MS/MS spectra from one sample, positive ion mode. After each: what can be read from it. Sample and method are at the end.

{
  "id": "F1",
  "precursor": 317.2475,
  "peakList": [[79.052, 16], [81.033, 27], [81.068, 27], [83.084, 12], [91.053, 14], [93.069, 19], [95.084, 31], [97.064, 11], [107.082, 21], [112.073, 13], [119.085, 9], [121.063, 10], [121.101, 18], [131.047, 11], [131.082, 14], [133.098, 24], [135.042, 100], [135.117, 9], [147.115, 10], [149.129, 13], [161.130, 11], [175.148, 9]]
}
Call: The ion is C21H33O2+. This scan alone may not settle the call. It comes off at 5.4 min.
Peaks: 161.130 C12H17+; 147.115 C11H15+; 135.117 C10H15+; 135.042 C8H7O2+; 133.098 C10H13+; 131.047 C9H7O+; 121.101 C9H13+; 121.063 C8H9O+; 119.085 C9H11+; 97.064 C6H9O+; 95.084 C7H11+; 93.069 C7H9+; 91.053 C7H7+; 83.084 C6H11+; 81.068 C6H9+; 81.033 C5H5O+; 79.052 C6H7+

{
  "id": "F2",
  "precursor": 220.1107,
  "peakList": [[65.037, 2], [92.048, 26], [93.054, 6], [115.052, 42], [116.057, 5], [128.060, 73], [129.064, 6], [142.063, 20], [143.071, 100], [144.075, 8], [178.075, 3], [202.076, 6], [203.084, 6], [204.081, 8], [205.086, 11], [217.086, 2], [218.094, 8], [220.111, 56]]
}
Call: Likely N-phenyl-2H-naphthalen-1-imine, C1=Cc2ccccc2C(=Nc2ccccc2)C1 (C16H13N, [M+H]+). Class: Naphthalenes. It comes off at 5.6 min.
Ranked candidates for C16H13N [M+H]+: N-phenyl-2H-naphthalen-1-imine, C1=Cc2ccccc2C(=Nc2ccccc2)C1: 0.72; N-phenyl-1H-naphthalen-2-imine, C1=Cc2ccccc2CC1=Nc1ccccc1: 0.06; something else: 0.22
Peaks: 220.111 C16H14N+ (precursor); 203.084 C16H11+ loss of NH3; 142.063 C10H8N+ loss of C6H6; 115.052 C9H7+; 92.048 C6H6N+

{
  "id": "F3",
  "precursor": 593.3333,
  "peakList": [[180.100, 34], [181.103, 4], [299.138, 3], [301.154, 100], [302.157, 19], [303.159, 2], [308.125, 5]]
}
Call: [M+H]+ of C33H44N4O6; best candidate, uncertain: Urobilinogen, CCC1=C(C)C(Cc2[nH]c(Cc3[nH]c(CC4NC(=O)C(C)=C4CC)c(C)c3CCC(=O)O)c(CCC(=O)O)c2C)NC1=O. Class: Tetrapyrroles and derivatives. This scan alone may not settle the call. It comes off at 5.6 min.
Ranked candidates for C33H44N4O6 [M+H]+: Urobilinogen, CCC1=C(C)C(Cc2[nH]c(Cc3[nH]c(CC4NC(=O)C(C)=C4CC)c(C)c3CCC(=O)O)c(CCC(=O)O)c2C)NC1=O: 0.54; something else: 0.46
Peaks: 308.125 C19H18NO3+; 180.100 C10H14NO2+

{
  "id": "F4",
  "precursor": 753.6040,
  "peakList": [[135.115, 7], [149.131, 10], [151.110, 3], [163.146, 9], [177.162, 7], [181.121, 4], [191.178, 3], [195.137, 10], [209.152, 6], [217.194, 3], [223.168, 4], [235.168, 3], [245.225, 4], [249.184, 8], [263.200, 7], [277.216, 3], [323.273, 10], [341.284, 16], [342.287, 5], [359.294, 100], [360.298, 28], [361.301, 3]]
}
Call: The ion is C48H81O6+. It comes off at 5.8 min.

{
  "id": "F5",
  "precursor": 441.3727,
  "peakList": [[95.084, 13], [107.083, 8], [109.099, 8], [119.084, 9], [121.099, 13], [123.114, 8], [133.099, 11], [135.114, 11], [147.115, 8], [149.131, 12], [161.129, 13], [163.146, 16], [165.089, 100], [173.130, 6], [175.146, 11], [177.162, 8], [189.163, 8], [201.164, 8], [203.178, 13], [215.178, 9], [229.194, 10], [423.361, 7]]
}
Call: [M+H]+ of C30H48O2; best candidate, uncertain: Soyaspongenol C, CC1(C)C=CC2(C)CCC3(C)C(=CCC4C5(C)CCC(O)C(C)(CO)C5CCC43C)C2C1. Class: Prenol lipids. It comes off at 6.1 min.
Ranked candidates for C30H48O2 [M+H]+: Soyaspongenol C, CC1(C)C=CC2(C)CCC3(C)C(=CCC4C5(C)CCC(O)C(C)(CO)C5CCC43C)C2C1: 0.59; allobetulone, CC1(C)CCC23CCC4(C)C(CCC5C6(C)CCC(=O)C(C)(C)C6CCC54C)C2C1OC3: 0.08; Karounidiol, CC1(CO)CCC2(C)CCC3(C)C4=CCC5C(C)(CCC(O)C5(C)C)C4=CCC3(C)C2C1: 0.06; Mupinensisone, CC1(CO)CCC2(C)CCC3(C)C(=CCC4C5(C)CCC(=O)C(C)(C)C5CCC43C)C2C1: 0.04; something else: 0.23
Peaks: 423.361 C30H47O+ loss of H2O; 229.194 C17H25+; 215.178 C16H23+; 203.178 C15H23+; 177.162 C13H21+; 175.146 C13H19+; 173.130 C13H17+; 165.089 C10H13O2+; 163.146 C12H19+; 149.131 C11H17+; 147.115 C11H15+; 135.114 C10H15+; 133.099 C10H13+; 123.114 C9H15+; 121.099 C9H13+; 119.084 C9H11+; 109.099 C8H13+; 107.083 C8H11+; 95.084 C7H11+

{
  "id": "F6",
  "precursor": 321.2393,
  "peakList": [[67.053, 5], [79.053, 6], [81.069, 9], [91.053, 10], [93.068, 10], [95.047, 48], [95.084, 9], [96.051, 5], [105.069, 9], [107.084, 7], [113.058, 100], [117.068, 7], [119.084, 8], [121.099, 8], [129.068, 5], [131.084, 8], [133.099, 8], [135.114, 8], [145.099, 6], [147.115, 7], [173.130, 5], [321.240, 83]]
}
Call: [M+Na]+ of C18H34O3; best candidate, uncertain: 10-Oxooctadecanoic acid, CCCCCCCCC(=O)CCCCCCCCC(=O)O. Class: Fatty Acyls. Another ion of the same compound would help confirm this. It comes off at 6.1 min.
Peaks: 321.240 C18H34NaO3+ (precursor); 173.130 C13H17+; 147.115 C11H15+; 145.099 C11H13+; 133.099 C10H13+; 131.084 C10H11+; 121.099 C9H13+; 119.084 C9H11+; 117.068 C9H9+; 113.058 C6H9O2+; 107.084 C8H11+; 105.069 C8H9+; 95.084 C7H11+; 95.047 C6H7O+; 93.068 C7H9+; 91.053 C7H7+; 81.069 C6H9+; 79.053 C6H7+; 67.053 C5H7+

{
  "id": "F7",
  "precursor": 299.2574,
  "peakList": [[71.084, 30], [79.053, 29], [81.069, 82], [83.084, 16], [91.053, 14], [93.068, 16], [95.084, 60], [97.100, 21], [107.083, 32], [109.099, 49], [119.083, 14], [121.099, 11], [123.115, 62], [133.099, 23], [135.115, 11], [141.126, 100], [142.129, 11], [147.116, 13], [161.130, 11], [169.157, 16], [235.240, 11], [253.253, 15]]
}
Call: [M+H]+ of C18H34O3; best candidate, uncertain: 10-Oxooctadecanoic acid, CCCCCCCCC(=O)CCCCCCCCC(=O)O. Class: Fatty Acyls. It comes off at 6.1 min.
Ranked candidates for C18H34O3 [M+H]+: 10-Oxooctadecanoic acid, CCCCCCCCC(=O)CCCCCCCCC(=O)O: 0.65; something else: 0.35
Peaks: 235.240 C17H31+ loss of CH2O2 + H2O; 169.157 C11H21O+; 161.130 C12H17+; 147.116 C11H15+; 141.126 C9H17O+; 135.115 C10H15+; 133.099 C10H13+; 123.115 C9H15+; 121.099 C9H13+; 119.083 C9H11+; 109.099 C8H13+; 107.083 C8H11+; 97.100 C7H13+; 95.084 C7H11+; 93.068 C7H9+; 91.053 C7H7+; 83.084 C6H11+; 81.069 C6H9+; 79.053 C6H7+; 71.084 C5H11+

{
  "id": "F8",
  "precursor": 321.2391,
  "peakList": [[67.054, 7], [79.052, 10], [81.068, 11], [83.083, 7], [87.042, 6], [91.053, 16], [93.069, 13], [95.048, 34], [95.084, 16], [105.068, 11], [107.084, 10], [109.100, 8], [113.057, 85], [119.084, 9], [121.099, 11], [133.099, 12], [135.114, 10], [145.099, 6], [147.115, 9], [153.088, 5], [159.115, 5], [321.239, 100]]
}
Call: [M+Na]+ of C18H34O3; best candidate, uncertain: 10-Oxooctadecanoic acid, CCCCCCCCC(=O)CCCCCCCCC(=O)O. Class: Fatty Acyls. Another ion of the same compound would help confirm this. It comes off at 6.1 min.
Peaks: 321.239 C18H34NaO3+ (precursor); 159.115 C12H15+; 153.088 C9H13O2+; 147.115 C11H15+; 145.099 C11H13+; 133.099 C10H13+; 121.099 C9H13+; 119.084 C9H11+; 113.057 C6H9O2+; 109.100 C8H13+; 107.084 C8H11+; 105.068 C8H9+; 95.084 C7H11+; 95.048 C6H7O+; 93.069 C7H9+; 91.053 C7H7+; 87.042 C4H7O2+; 83.083 C6H11+; 81.068 C6H9+; 79.052 C6H7+; 67.054 C5H7+

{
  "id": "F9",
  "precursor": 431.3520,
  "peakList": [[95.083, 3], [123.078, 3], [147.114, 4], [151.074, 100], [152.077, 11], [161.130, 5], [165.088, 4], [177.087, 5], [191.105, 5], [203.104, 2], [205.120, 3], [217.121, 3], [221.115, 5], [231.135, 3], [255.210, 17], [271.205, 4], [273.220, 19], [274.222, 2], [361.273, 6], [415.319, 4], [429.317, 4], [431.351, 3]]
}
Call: Ion formula probably C28H47O3+. It comes off at 6.2 min.
Ranked candidates for C28H46O3 [M+H]+: Cc1c(O)cc2c(c1C)OC(C)(C(=O)CCC(C)CCCC(C)CCCC(C)C)CC2 (in silico): 0.08; Cc1c(O)cc2c(c1C)OC(C)(CCCC(C)CCCC(C)CCCC(C)C)CC2=O: 0.05; Cc1cc(O)c(C=O)c2c1OC(C)(CCCC(C)CCCC(C)CCCC(C)C)CC2: 0.04; Cc1c(O)cc2c(c1C)OC(C)(CCCC(C)CCCC(C)CCCC(C)C=O)CC2 (in silico): 0.03; something else: 0.80
Peaks: 431.351 C28H47O3+ (precursor); 273.220 C19H29O+; 255.210 C19H27+; 221.115 C13H17O3+; 191.105 C12H15O2+; 161.130 C12H17+; 151.074 C9H11O2+

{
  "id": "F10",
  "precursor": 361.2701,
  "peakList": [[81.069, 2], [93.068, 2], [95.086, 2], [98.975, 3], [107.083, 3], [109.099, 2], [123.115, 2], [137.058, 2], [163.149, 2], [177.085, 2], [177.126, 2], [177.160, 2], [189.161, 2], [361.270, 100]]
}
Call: Ion formula probably C21H38NaO3+. Another ion of the same compound would help confirm this. It comes off at 6.3 min.
Peaks: 361.270 C21H38NaO3+ (precursor); 177.126 C12H17O+; 177.085 C9H14NaO2+; 137.058 C8H9O2+; 123.115 C9H15+; 109.099 C8H13+; 95.086 C7H11+; 93.068 C7H9+; 81.069 C6H9+

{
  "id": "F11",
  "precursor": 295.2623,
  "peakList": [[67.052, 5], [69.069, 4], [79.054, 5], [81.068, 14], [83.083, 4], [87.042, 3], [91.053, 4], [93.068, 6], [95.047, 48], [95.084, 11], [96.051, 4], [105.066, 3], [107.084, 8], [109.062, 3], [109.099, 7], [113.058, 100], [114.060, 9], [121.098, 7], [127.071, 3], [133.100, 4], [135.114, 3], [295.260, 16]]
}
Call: Likely formula C19H34O2 ([M+H]+, ion C19H35O2+). It comes off at 6.3 min.
Peaks: 295.260 C19H35O2+ (precursor); 113.058 C6H9O2+; 109.099 C8H13+; 107.084 C8H11+; 95.084 C7H11+; 95.047 C6H7O+; 93.068 C7H9+; 81.068 C6H9+; 79.054 C6H7+

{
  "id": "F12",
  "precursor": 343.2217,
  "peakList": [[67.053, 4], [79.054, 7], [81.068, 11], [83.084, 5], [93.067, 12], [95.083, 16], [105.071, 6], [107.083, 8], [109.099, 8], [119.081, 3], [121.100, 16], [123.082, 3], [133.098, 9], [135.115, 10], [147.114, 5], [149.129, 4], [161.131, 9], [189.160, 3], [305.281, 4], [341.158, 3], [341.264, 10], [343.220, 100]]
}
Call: Ion formula probably C20H32NaO3+. Another ion of the same compound would help confirm this. It comes off at 6.3 min.
Peaks: 343.220 C20H32NaO3+ (precursor); 161.131 C12H17+; 147.114 C11H15+; 135.115 C10H15+; 121.100 C9H13+; 109.099 C8H13+; 83.084 C6H11+; 81.068 C6H9+; 79.054 C6H7+; 67.053 C5H7+

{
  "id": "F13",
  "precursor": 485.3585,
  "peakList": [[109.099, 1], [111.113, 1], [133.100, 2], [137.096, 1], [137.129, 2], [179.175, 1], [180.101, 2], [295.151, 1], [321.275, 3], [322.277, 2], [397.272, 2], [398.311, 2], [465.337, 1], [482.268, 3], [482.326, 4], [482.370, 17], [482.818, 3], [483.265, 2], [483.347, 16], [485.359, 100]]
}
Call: Low-mass fragments fit 137.096 C9H13O+, 133.100 C10H13+. It comes off at 6.4 min.

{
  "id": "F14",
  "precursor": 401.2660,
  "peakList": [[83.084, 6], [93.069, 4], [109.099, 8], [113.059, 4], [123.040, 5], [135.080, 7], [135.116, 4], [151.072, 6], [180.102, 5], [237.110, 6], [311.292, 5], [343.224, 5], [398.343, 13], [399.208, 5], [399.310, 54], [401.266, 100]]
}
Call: Low-mass fragments fit 135.116 C10H15+, 135.080 C9H11O+, 93.069 C7H9+, 83.084 C6H11+. It comes off at 6.5 min.

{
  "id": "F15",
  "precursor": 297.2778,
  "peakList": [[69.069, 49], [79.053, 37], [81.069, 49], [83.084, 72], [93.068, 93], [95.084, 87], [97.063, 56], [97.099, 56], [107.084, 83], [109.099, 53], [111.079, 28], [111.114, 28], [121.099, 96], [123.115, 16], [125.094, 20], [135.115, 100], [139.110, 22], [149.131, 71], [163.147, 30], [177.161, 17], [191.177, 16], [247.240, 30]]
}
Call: Likely formula C19H36O2 ([M+H]+, ion C19H37O2+). Class: Fatty Acyls. It comes off at 6.7 min.
Peaks: 247.240 C18H31+ loss of CH6O2; 163.147 C12H19+; 149.131 C11H17+; 139.110 C9H15O+; 135.115 C10H15+; 125.094 C8H13O+; 123.115 C9H15+; 121.099 C9H13+; 111.114 C8H15+; 111.079 C7H11O+; 109.099 C8H13+; 107.084 C8H11+; 97.099 C7H13+; 97.063 C6H9O+; 95.084 C7H11+; 93.068 C7H9+; 83.084 C6H11+; 81.069 C6H9+; 79.053 C6H7+; 69.069 C5H9+

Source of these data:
Sample origin: Homo sapiens
MS platform: maXis
Method: positive polarity, maXis Q-TOF
Material: homogenized human fecal material
Project: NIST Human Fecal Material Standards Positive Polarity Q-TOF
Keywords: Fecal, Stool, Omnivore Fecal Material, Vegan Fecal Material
